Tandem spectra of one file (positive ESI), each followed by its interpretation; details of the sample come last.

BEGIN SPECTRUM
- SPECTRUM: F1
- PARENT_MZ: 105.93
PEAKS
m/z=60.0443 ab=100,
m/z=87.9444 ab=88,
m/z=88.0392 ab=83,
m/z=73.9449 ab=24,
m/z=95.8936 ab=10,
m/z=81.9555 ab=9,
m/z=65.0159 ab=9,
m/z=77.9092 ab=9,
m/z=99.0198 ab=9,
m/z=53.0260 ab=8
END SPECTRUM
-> Formula: undetermined. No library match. RT = 16.4 min

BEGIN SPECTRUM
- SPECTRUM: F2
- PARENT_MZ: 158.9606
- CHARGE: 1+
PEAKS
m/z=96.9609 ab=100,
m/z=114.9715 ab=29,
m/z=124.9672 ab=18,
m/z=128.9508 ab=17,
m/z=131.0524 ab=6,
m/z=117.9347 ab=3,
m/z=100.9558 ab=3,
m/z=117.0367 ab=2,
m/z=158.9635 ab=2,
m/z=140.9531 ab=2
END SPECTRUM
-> Likely inorganic or metal-containing ion. RT = 16.6 min

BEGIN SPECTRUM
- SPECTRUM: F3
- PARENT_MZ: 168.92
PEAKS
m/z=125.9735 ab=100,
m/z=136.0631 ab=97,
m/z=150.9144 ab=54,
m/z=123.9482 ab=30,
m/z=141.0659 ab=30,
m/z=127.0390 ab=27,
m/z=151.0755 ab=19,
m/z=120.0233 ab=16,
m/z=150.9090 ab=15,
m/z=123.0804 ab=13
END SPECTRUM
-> Formula: undetermined. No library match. RT = 16.7 min

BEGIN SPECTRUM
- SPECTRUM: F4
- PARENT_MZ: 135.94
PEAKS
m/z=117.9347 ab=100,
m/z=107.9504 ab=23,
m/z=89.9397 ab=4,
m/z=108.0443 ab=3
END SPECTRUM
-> Likely inorganic or metal-containing ion. RT = 16.8 min

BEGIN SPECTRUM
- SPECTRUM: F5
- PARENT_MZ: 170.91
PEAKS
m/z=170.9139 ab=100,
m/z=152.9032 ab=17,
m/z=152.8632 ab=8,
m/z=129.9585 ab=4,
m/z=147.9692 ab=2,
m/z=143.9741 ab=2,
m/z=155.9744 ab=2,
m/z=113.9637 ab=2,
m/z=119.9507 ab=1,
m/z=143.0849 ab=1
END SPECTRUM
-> Likely inorganic or metal-containing ion. RT = 16.8 min

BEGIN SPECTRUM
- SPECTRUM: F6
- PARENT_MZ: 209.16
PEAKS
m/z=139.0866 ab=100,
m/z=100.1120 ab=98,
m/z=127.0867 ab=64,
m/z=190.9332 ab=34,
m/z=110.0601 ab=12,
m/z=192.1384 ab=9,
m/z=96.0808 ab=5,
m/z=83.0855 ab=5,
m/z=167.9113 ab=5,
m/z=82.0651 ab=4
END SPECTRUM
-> Formula: undetermined. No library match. RT = 16.9 min

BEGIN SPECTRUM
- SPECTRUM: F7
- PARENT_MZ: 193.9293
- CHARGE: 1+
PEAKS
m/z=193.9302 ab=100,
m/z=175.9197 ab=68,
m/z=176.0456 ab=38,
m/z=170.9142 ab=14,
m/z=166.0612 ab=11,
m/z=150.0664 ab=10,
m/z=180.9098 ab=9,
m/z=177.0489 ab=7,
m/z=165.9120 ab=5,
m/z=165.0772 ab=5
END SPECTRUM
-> Reads as iron adduct ion (FeC3H5NO3Cl+). RT = 17.0 min

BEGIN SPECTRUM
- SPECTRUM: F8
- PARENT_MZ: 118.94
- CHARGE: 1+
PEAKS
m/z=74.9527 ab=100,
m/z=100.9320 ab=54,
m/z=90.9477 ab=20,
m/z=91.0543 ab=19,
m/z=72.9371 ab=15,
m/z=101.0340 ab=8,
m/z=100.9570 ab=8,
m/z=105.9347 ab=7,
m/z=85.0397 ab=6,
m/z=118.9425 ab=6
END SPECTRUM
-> Likely inorganic or metal-containing ion. RT = 17.0 min

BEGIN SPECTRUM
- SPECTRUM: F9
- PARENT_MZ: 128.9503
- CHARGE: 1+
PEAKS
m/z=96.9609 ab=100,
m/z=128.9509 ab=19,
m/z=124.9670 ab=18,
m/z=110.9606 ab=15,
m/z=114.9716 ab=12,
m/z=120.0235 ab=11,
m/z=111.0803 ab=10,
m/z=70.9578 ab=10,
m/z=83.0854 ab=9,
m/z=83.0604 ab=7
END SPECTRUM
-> Likely inorganic or metal-containing ion. RT = 17.0 min

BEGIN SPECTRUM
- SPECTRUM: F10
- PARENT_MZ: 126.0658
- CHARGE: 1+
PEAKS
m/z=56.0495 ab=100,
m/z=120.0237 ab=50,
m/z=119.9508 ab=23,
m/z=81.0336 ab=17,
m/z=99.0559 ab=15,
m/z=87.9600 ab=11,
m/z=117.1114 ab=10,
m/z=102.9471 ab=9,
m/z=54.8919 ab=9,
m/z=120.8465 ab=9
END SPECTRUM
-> Low-mass fragments fit 99.0559 C4H7N2O+, 56.0495 C3H6N+. Formula: undetermined. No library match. RT = 17.1 min

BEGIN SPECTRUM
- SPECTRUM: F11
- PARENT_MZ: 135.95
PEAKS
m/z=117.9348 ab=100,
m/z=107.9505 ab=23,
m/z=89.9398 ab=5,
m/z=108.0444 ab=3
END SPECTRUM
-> Likely inorganic or metal-containing ion. RT = 17.4 min

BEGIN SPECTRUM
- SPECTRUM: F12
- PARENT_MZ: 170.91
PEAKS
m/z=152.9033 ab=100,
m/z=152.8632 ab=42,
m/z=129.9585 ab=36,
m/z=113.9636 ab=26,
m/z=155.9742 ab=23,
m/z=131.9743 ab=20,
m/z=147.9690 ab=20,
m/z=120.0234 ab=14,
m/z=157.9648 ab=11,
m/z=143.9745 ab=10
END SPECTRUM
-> Likely inorganic or metal-containing ion. RT = 17.4 min

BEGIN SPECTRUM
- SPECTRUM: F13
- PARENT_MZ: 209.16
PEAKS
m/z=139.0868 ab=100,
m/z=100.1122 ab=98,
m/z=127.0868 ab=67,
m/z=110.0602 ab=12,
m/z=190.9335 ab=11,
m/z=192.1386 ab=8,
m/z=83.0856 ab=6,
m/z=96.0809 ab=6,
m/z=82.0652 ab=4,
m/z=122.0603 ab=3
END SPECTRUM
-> Formula: undetermined. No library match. RT = 17.5 min

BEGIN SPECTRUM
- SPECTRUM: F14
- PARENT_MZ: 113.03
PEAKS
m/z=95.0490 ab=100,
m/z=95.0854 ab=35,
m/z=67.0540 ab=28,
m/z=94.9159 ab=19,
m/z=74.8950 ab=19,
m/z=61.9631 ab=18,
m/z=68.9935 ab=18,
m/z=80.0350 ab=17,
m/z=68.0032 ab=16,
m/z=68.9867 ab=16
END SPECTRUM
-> Low-mass fragments fit 67.0540 C5H7+. Formula: undetermined. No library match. RT = 17.6 min

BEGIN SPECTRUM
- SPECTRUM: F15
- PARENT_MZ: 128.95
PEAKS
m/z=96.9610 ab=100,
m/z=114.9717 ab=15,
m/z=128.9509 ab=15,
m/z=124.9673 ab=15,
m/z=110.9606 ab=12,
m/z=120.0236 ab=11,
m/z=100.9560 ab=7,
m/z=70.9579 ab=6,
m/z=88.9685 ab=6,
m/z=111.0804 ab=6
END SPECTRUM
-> Likely inorganic or metal-containing ion. RT = 17.7 min

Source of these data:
Source given for the study: environmental samples
Mass spectrometer: LTQ Orbitrap Velos Pro
Preparation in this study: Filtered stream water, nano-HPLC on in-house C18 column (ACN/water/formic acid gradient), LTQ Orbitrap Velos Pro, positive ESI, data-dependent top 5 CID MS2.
Sample metadata: time: day 14; setting: Alex Branch stream; treatment: DBNPA biocide; material: stream water; health: hydraulic fracturing impacted; microcosm type: abiotic
Dataset: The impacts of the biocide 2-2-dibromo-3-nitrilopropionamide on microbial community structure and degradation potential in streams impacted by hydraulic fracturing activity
